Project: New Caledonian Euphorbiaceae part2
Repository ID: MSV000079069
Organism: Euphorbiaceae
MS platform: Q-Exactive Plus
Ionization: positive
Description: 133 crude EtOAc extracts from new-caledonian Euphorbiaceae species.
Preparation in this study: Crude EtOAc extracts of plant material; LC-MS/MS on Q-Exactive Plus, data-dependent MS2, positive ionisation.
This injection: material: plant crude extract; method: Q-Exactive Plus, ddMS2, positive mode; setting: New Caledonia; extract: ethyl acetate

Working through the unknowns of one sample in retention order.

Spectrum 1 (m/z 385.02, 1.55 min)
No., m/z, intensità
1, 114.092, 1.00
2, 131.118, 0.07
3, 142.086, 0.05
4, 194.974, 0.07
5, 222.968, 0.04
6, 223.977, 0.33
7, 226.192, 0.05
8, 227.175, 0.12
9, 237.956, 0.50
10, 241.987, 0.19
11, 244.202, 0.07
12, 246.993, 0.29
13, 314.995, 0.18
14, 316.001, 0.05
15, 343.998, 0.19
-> Reads as iron adduct ion (FeC18H17O4S+).

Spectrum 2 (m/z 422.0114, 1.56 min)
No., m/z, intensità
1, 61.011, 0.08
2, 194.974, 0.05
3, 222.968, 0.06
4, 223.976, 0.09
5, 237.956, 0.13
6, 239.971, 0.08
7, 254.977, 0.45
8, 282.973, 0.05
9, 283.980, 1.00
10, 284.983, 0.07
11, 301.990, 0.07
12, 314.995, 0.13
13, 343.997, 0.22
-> Likely inorganic or metal-containing ion.

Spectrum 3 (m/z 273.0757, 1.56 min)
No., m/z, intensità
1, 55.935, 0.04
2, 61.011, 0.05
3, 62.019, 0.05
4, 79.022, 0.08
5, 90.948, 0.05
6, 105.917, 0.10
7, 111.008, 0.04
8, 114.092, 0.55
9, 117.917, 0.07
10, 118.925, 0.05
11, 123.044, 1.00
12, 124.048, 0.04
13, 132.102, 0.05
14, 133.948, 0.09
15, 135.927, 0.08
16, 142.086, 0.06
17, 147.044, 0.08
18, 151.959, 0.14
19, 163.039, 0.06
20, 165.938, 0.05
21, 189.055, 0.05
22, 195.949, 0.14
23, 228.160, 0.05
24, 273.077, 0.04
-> Low-mass fragments fit 142.086 C7H12NO2+, 123.044 C7H7O2+, 114.092 C6H12NO+. No confident formula. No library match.

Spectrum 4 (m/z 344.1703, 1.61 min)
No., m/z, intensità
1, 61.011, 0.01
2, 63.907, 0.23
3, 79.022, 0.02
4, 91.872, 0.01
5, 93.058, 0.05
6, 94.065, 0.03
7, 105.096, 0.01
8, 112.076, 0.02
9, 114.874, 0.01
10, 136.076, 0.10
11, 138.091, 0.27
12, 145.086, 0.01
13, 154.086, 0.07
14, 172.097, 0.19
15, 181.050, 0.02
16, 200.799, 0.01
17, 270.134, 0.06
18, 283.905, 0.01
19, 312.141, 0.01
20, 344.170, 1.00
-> Low-mass fragments fit 154.086 C8H12NO2+, 145.086 C7H13O3+, 136.076 C8H10NO+, 112.076 C6H10NO+, 94.065 C6H8N+. No confident formula. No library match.

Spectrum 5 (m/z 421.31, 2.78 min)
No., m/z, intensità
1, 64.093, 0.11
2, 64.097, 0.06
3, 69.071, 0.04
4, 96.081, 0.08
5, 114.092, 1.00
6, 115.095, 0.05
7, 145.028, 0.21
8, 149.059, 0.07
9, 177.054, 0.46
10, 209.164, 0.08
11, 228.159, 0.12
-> Low-mass fragments fit 114.092 C6H12NO+, 96.081 C6H10N+. No confident formula. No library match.

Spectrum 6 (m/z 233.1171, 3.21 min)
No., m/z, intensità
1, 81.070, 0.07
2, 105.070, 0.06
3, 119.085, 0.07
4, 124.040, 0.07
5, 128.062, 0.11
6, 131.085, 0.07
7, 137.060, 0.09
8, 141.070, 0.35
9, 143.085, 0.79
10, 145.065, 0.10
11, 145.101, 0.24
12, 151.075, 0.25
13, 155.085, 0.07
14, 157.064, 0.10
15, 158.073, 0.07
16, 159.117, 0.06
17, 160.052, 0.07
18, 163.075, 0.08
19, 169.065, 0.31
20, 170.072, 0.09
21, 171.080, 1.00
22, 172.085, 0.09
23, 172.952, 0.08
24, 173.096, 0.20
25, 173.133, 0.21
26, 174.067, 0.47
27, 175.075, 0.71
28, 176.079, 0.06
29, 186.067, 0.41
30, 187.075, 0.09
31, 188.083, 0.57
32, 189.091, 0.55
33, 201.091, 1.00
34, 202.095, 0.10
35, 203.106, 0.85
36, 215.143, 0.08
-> Low-mass fragments fit 173.133 C13H17+, 159.117 C12H15+, 155.085 C12H11+, 145.101 C11H13+, 143.085 C11H11+, 141.070 C11H9+, 105.070 C8H9+, 81.070 C6H9+. No confident formula. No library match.

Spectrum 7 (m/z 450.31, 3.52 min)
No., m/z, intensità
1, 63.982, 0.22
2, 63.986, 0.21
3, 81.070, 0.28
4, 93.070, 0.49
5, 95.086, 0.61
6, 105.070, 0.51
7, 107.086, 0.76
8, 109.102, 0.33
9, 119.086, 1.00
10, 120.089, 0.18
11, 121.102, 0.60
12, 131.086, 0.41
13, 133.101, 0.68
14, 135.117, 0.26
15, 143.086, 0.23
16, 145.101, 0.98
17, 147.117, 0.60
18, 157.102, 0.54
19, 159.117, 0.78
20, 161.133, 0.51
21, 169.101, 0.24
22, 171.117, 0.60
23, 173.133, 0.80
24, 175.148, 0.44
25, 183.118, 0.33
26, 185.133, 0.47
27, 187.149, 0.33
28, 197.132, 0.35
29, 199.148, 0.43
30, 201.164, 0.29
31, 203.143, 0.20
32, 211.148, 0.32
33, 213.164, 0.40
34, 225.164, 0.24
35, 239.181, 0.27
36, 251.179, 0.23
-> Best ion formula, uncertain: C30H41O3+. What was isolated is the M+1 isotope of that ion.

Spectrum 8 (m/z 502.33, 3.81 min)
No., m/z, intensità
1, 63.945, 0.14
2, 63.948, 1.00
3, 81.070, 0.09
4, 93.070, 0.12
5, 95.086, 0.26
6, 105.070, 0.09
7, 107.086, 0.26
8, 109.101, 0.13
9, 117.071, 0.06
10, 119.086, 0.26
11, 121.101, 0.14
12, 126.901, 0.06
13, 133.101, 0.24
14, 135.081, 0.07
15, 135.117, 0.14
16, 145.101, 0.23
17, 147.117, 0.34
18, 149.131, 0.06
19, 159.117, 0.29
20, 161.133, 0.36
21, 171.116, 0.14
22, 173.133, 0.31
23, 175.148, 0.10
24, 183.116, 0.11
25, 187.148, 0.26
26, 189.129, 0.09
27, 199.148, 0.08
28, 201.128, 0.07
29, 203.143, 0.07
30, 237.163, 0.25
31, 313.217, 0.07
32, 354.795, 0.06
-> Low-mass fragments fit 173.133 C13H17+, 161.133 C12H17+, 145.101 C11H13+, 135.081 C9H11O+, 119.086 C9H11+, 109.101 C8H13+, 107.086 C8H11+, 105.070 C8H9+, 95.086 C7H11+, 93.070 C7H9+, 81.070 C6H9+. No confident formula. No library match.

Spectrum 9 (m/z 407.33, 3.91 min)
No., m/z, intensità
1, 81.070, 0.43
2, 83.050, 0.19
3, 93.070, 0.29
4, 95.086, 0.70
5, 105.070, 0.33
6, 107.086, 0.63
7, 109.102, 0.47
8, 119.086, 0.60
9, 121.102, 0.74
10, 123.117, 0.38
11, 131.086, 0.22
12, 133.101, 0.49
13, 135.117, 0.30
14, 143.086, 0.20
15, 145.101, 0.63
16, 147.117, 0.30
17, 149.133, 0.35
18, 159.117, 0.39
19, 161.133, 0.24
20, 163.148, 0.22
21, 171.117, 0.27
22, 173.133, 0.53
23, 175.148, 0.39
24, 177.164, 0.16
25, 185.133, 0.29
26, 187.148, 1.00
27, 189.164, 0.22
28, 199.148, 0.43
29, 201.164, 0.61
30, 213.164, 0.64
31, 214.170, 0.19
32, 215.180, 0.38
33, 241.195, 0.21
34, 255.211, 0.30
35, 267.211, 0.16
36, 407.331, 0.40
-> Low-mass fragments fit 173.133 C13H17+, 171.117 C13H15+, 163.148 C12H19+, 161.133 C12H17+, 159.117 C12H15+, 145.101 C11H13+, 143.086 C11H11+, 131.086 C10H11+, 119.086 C9H11+, 109.102 C8H13+, 107.086 C8H11+, 105.070 C8H9+, 95.086 C7H11+, 93.070 C7H9+, 83.050 C5H7O+, 81.070 C6H9+. No confident formula. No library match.

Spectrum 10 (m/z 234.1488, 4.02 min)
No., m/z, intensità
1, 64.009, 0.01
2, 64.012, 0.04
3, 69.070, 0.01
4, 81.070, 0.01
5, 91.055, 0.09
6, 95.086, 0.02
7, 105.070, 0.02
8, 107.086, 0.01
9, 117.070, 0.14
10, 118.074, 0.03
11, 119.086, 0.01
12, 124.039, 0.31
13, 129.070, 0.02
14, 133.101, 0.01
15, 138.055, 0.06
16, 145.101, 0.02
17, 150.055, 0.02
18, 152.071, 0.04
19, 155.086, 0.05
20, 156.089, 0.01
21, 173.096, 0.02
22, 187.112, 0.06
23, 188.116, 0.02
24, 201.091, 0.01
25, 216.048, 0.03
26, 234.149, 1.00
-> Low-mass fragments fit 152.071 C8H10NO2+, 145.101 C11H13+, 138.055 C7H8NO2+, 124.039 C6H6NO2+, 117.070 C9H9+, 105.070 C8H9+, 95.086 C7H11+, 91.055 C7H7+. No confident formula. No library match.

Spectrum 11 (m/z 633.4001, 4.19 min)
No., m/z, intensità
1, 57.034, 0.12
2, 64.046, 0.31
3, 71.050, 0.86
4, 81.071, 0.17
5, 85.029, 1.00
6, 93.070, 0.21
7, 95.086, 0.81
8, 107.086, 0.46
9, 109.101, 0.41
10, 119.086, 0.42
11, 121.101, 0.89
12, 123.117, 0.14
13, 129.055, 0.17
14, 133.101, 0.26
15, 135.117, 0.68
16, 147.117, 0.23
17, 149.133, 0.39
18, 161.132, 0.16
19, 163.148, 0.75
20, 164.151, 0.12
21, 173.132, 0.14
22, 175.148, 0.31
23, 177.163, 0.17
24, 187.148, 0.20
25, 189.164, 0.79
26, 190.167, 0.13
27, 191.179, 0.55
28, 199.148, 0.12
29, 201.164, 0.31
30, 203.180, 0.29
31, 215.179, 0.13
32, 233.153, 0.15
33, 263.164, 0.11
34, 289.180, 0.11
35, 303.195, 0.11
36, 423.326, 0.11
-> Low-mass fragments fit 173.132 C13H17+, 163.148 C12H19+, 161.132 C12H17+, 129.055 C6H9O3+, 119.086 C9H11+, 109.101 C8H13+, 107.086 C8H11+, 95.086 C7H11+, 93.070 C7H9+, 85.029 C4H5O2+, 81.071 C6H9+, 71.050 C4H7O+, 57.034 C3H5O+. No confident formula. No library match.

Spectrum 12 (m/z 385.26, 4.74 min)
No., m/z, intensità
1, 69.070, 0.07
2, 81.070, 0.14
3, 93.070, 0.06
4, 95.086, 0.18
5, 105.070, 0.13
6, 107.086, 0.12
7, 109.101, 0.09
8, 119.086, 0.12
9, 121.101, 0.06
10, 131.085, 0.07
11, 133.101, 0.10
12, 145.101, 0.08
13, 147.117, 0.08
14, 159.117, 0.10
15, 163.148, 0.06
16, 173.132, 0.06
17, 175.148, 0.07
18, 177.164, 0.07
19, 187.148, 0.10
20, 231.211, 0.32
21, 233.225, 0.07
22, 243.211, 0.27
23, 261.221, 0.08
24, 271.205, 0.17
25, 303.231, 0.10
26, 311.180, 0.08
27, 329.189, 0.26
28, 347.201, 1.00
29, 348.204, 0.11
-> Low-mass fragments fit 173.132 C13H17+, 163.148 C12H19+, 159.117 C12H15+, 145.101 C11H13+, 131.085 C10H11+, 119.086 C9H11+, 109.101 C8H13+, 107.086 C8H11+, 105.070 C8H9+, 95.086 C7H11+, 93.070 C7H9+, 81.070 C6H9+, 69.070 C5H9+. No confident formula. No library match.

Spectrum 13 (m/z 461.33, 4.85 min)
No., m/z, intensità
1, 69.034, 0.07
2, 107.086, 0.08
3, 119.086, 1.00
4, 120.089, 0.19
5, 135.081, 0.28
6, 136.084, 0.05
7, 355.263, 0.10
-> Low-mass fragments fit 135.081 C9H11O+, 119.086 C9H11+, 107.086 C8H11+, 69.034 C4H5O+. No confident formula. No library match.

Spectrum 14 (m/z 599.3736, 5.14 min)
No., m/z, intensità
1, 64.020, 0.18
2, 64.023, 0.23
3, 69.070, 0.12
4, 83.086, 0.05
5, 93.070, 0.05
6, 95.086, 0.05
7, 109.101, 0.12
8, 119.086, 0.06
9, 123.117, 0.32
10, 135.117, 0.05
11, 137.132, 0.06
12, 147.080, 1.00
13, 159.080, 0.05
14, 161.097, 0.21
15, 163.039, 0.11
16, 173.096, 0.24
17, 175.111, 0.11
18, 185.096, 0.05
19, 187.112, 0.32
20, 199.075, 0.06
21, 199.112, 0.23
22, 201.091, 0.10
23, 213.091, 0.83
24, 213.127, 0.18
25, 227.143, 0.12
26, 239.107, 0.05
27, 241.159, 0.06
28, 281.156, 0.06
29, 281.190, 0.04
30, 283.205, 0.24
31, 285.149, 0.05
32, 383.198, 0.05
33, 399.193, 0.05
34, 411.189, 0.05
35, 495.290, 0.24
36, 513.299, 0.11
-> Low-mass fragments fit 137.132 C10H17+, 119.086 C9H11+, 109.101 C8H13+, 95.086 C7H11+, 93.070 C7H9+, 69.070 C5H9+. No confident formula. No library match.

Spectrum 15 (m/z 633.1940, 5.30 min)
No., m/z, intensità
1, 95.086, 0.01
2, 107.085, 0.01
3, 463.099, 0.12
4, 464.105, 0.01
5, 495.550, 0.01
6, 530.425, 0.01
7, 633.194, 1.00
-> Low-mass fragments fit 107.085 C8H11+, 95.086 C7H11+. No confident formula. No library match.
